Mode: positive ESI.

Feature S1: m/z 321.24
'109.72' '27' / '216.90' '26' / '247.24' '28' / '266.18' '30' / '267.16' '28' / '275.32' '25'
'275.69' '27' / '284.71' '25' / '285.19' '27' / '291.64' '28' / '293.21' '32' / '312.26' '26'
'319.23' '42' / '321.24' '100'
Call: Ion formula probably C15H33N2O5+. This spectrum alone may not be enough to confirm it. Retention time: 37.9 min.

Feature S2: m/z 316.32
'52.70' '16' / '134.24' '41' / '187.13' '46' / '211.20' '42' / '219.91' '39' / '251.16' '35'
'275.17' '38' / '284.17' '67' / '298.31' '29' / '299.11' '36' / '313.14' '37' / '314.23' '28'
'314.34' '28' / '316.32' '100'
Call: Ion formula probably C19H42NO2+. This spectrum alone may not be enough to confirm it. Retention time: 41.2 min.

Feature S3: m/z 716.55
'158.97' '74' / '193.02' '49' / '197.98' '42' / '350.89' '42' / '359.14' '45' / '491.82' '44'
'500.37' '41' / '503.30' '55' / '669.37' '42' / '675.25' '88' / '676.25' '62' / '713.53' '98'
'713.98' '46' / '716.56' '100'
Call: Ion formula probably C36H78NO12+. This spectrum alone may not be enough to confirm it. Retention time: 41.8 min.

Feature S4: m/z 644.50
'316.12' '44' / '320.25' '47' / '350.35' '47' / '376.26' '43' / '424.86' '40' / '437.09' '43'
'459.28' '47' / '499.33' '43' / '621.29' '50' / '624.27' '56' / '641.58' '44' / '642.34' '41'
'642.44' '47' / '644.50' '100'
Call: Ion formula probably C32H70NO11+. This spectrum alone may not be enough to confirm it. Retention time: 37.4 min.

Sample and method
Source given for the study: mouse
Acquired on: maXis
Title: Autism MIA mouse model 20140808
